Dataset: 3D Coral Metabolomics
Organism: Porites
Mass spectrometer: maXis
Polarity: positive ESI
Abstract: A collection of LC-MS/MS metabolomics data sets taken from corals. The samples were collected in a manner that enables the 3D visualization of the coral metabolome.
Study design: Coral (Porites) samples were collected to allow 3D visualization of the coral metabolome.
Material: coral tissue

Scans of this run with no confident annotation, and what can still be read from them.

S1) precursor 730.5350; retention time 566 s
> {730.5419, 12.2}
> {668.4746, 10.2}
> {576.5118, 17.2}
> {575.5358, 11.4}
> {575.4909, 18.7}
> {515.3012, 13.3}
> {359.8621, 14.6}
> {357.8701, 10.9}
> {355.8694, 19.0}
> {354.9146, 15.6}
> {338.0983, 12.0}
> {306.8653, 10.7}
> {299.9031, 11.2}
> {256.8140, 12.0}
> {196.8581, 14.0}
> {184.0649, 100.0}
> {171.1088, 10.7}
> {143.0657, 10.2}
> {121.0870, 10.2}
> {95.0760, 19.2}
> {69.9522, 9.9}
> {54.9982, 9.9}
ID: Best ion formula, uncertain: C40H77NO8P+. A better scan would help confirm this.
Peaks:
730.5419 C40H77NO8P+ precursor
576.5118 C33H71NO4P+ (C7H6O4 lost)
121.0870 C5H13O3+

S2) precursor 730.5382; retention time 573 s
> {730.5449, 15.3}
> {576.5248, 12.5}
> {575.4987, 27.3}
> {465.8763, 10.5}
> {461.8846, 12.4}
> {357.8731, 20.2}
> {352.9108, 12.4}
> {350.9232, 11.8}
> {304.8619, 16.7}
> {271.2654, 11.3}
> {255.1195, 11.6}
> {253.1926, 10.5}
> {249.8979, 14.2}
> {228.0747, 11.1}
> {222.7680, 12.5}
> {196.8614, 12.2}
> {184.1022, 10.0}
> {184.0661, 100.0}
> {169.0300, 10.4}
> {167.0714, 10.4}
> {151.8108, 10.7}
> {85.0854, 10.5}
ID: Best ion formula, uncertain: C40H77NO8P+. Class: Glycerophospholipids.
Peaks:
730.5449 C40H77NO8P+ precursor
271.2654 C17H35O2+
253.1926 C12H30O3P+
167.0714 C9H11O3+
Chance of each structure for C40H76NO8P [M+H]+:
4% PE-NMe(20:1(11Z)/14:1(9Z)), CCCCC=CCCCCCCCC(=O)OC(COC(=O)CCCCCCCCCC=CCCCCCCCC)COP(=O)(O)OCCNC
4% PE-NMe(18:1(9Z)/16:1(9Z)), CCCCCCC=CCCCCCCCC(=O)OC(COC(=O)CCCCCCCC=CCCCCCCCC)COP(=O)(O)OCCNC
3% PE-NMe(18:1(11Z)/16:1(9Z)), CCCCCCC=CCCCCCCCCCC(=O)OCC(COP(=O)(O)OCCNC)OC(=O)CCCCCCCC=CCCCCCC
3% PE-NMe(16:1(9Z)/18:1(11Z)), CCCCCCC=CCCCCCCCCCC(=O)OC(COC(=O)CCCCCCCC=CCCCCCC)COP(=O)(O)OCCNC
3% PE-NMe(14:1(9Z)/20:1(11Z)), CCCCC=CCCCCCCCC(=O)OCC(COP(=O)(O)OCCNC)OC(=O)CCCCCCCCCC=CCCCCCCCC
83% not listed

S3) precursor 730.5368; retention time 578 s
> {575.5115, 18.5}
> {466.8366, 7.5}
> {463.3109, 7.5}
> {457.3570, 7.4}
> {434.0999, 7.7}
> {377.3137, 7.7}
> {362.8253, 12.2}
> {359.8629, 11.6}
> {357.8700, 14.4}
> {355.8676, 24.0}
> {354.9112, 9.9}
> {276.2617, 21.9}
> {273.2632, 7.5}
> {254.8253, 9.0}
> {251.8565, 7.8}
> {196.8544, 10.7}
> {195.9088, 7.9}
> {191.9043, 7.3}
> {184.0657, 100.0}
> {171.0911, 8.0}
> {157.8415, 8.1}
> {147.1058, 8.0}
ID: Best ion formula, uncertain: C40H77NO8P+.

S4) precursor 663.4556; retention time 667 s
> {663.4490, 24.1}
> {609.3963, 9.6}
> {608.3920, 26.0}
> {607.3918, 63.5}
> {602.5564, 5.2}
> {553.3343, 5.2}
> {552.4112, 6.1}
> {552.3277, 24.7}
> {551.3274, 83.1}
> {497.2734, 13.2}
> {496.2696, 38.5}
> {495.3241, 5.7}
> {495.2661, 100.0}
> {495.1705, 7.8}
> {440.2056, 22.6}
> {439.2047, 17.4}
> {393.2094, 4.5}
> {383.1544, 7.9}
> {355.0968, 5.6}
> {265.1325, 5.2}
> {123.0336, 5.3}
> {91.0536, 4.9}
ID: [M+H]+ of C42H63O4P, probably Tris(2,4-di-tert-butylphenyl)phosphate, CC(C)(C)c1ccc(OP(=O)(Oc2ccc(C(C)(C)C)cc2C(C)(C)C)Oc2ccc(C(C)(C)C)cc2C(C)(C)C)c(C(C)(C)C)c1. Class: Organic phosphoric acids and derivatives.
Peaks:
663.4490 C42H64O4P+ precursor
607.3918 C38H56O4P+ (C4H8 lost)
551.3274 C34H48O4P+ (C8H16 lost)
495.2661 C30H40O4P+ (C12H24 lost)
439.2047 C26H32O4P+
91.0536 C7H7+
Chance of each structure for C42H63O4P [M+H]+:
80% Tris(2,4-di-tert-butylphenyl)phosphate, CC(C)(C)c1ccc(OP(=O)(Oc2ccc(C(C)(C)C)cc2C(C)(C)C)Oc2ccc(C(C)(C)C)cc2C(C)(C)C)c(C(C)(C)C)c1
20% not listed

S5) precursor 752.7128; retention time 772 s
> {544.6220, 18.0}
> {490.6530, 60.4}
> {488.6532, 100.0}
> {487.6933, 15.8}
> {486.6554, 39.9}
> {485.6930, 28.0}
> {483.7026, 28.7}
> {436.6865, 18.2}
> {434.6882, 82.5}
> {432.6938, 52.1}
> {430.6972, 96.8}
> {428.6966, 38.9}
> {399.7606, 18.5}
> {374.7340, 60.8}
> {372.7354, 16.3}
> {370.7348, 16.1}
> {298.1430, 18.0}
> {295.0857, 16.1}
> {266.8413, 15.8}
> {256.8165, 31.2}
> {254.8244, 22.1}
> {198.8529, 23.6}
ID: Best ion formula, uncertain: C47H94NO5+. Much of the strong signal is not assigned to this ion.

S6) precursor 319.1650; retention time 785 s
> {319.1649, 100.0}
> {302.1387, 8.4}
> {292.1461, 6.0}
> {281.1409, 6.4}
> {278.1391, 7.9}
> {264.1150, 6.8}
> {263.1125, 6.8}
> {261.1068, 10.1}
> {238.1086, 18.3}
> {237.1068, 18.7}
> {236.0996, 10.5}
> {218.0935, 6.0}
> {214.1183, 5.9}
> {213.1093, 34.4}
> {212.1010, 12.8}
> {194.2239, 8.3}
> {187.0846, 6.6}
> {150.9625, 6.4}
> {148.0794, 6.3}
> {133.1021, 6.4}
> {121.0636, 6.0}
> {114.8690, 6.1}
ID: Best ion formula, uncertain: C18H19N6+.
